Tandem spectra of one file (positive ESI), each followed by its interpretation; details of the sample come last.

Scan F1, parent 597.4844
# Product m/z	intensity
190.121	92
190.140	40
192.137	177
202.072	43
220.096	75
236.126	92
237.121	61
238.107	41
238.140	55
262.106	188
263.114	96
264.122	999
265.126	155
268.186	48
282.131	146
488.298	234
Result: Tentative composition C34H65N2O6+. This ion alone may not settle the call. RT 585 s.
Fragment ions: 192.137 = C12H18NO+; 220.096 = C12H14NO3+; 238.107 = C12H16NO4+; 262.106 = C14H16NO4+; 264.122 = C14H18NO4+

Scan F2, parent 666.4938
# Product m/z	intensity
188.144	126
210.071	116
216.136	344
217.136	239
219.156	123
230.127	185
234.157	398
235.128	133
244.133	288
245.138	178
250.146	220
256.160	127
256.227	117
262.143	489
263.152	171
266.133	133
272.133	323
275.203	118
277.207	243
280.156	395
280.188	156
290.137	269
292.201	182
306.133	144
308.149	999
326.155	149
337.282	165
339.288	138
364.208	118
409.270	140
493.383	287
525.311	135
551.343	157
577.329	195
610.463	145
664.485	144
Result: Tentative composition C38H68NO8+. This ion alone may not settle the call. RT 585 s.

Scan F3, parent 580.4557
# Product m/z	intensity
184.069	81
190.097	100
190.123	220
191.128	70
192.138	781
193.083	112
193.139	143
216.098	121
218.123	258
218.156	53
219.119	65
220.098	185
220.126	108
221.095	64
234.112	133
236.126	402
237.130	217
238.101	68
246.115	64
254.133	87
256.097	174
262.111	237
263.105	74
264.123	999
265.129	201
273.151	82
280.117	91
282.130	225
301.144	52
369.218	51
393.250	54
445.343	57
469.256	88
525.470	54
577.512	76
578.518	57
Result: Tentative composition C34H62NO6+. This ion alone may not settle the call. RT 586 s.
Fragment ions: 190.123 = C12H16NO+; 192.138 = C12H18NO+; 220.098 = C12H14NO3+; 221.095 = C16H13O+; 234.112 = C13H16NO3+; 264.123 = C14H18NO4+; 280.117 = C14H18NO5+; 301.144 = C18H21O4+

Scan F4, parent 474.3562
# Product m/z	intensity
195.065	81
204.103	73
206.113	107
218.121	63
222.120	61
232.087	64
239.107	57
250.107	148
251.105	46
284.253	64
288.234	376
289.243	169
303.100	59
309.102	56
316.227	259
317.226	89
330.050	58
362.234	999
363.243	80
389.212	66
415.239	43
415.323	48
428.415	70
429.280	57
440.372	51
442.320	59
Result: Tentative composition C29H48NO4+. A better scan would help confirm this. RT 587 s.
Fragment ions: 195.065 = C10H11O4+; 239.107 = C16H15O2+; 250.107 = C13H16NO4+; 316.227 = C20H30NO2+; 362.234 = C21H32NO4+

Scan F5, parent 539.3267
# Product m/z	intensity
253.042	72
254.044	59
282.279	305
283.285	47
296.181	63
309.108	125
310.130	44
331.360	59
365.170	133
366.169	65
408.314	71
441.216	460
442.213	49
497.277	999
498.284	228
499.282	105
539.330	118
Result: C31H49NaO4P+; most likely C31H49O4P as [M+Na]+. No structure assigned. Class: Organic phosphoric acids and derivatives. This ion alone may not settle the call. RT 590 s.
Fragment ions: 441.216 = C24H35NaO4P+; 497.277 = C28H43NaO4P+; 498.284 = C28H44NaO4P+•; 539.330 = C31H49NaO4P+ precursor

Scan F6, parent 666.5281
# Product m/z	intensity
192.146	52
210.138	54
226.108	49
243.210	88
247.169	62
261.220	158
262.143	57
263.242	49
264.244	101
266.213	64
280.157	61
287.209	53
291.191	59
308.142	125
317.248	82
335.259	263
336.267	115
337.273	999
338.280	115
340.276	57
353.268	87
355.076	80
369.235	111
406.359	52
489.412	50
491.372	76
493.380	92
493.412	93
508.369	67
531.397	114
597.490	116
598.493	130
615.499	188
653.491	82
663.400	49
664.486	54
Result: Tentative composition C39H72NO7+. RT 590 s.
Fragment ions: 226.108 = C11H16NO4+; 243.210 = C18H27+; 247.169 = C16H23O2+; 261.220 = C18H29O+; 262.143 = C15H20NO3+; 317.248 = C21H33O2+; 335.259 = C21H35O3+; 336.267 = C24H34N+; 337.273 = C21H37O3+; 353.268 = C21H37O4+; 491.372 = C30H51O5+

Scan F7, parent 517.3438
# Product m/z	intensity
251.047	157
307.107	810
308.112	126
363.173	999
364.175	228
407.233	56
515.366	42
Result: The ion is C31H50O4P+. A better scan would help confirm this. RT 590 s.

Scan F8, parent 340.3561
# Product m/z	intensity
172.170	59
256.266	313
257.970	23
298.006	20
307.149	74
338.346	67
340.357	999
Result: The ion is C22H46NO+. A better scan would help confirm this. RT 591 s.

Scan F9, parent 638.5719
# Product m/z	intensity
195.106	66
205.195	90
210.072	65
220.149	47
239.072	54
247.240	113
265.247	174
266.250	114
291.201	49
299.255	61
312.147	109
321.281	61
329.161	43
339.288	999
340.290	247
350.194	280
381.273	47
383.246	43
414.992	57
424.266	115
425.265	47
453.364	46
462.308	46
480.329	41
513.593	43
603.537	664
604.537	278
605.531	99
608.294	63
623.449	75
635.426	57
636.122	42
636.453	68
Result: The ion is C39H76NO5+. RT 593 s.

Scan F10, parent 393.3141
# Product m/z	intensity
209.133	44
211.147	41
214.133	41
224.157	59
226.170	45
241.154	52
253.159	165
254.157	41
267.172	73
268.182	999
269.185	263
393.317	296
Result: C28H41O+; most likely C28H40O as [M+H]+. No structure assigned. A better scan would help confirm this. RT 594 s.
Possible structures for C28H40O [M+H]+ (probability): Ergosta-4,6,8(14),22-tetraen-3-one, CC(C)C(C)C=CC(C)C1CCC2=C3C=CC4=CC(=O)CCC4(C)C3CCC21C 0.22; C=C(C=CC(C)C1CCC2C3=CC=C4CCCCC4(C)C3CCC21C)C(C)C=O 0.05; CC(C)C(C)C=CC(C)C1C=CC2C3=C(CCC21C)C1(C)CCC(=O)CC1=CC3 (in silico) 0.03; other 0.70
Fragment ions: 209.133 = C16H17+; 211.147 = C16H19+; 253.159 = C18H21O+; 268.182 = C19H24O+•; 393.317 = C28H41O+ precursor

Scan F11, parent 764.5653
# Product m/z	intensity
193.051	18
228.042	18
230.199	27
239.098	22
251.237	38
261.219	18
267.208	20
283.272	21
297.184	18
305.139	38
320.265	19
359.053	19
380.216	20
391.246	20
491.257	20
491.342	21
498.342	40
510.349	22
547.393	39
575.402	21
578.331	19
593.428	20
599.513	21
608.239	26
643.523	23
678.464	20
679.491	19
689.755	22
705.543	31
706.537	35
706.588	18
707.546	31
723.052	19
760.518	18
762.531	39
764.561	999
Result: Tentative composition C42H79NNaO9+. This ion alone may not settle the call. RT 597 s.

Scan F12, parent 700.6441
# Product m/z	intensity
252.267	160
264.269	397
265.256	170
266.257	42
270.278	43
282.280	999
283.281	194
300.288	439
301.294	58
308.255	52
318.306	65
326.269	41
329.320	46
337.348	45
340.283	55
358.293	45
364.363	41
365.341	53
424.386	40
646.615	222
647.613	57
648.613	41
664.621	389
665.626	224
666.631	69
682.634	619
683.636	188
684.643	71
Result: C42H86NO6+; most likely C42H85NO6 as [M+H]+. No structure assigned. Class: Sphingolipids. RT 599 s.
Fragment ions: 252.267 = C17H34N+; 264.269 = C18H34N+; 270.278 = C17H36NO+; 282.280 = C18H36NO+; 300.288 = C18H38NO2+; 326.269 = C19H36NO3+; 329.320 = C24H41+; 340.283 = C20H38NO3+; 365.341 = C24H45O2+; 646.615 = C42H80NO3+; 664.621 = C42H82NO4+; 682.634 = C42H84NO5+

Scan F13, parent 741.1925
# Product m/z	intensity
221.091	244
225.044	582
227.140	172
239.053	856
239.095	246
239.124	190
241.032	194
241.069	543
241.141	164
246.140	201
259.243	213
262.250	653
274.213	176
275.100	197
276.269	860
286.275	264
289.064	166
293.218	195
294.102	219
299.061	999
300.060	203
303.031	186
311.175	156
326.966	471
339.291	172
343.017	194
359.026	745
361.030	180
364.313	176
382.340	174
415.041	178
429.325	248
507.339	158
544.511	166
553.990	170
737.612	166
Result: Likely siloxane background ion. A better scan would help confirm this. RT 602 s.

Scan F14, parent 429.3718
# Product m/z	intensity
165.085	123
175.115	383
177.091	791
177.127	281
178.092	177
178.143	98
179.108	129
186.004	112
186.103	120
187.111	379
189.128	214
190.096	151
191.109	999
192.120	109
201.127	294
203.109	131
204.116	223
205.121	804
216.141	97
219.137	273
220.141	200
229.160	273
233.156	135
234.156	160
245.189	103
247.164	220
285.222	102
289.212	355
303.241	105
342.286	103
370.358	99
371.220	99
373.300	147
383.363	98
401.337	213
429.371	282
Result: Tentative composition C29H49O2+. RT 603 s.

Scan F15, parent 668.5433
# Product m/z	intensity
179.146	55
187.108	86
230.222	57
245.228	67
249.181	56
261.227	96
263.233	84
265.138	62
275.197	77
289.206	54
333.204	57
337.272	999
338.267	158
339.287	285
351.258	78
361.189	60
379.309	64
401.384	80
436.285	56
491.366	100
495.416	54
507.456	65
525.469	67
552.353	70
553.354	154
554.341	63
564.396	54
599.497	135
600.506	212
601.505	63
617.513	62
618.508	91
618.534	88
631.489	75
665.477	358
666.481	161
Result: Tentative composition C39H74NO7+. A better scan would help confirm this. RT 606 s.

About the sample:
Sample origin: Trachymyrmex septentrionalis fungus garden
MS platform: maXis
Material: fungus garden
Method: C18 reversed phase, ESI, maXis Q-TOF
Extract: dichloromethane/methanol
Project: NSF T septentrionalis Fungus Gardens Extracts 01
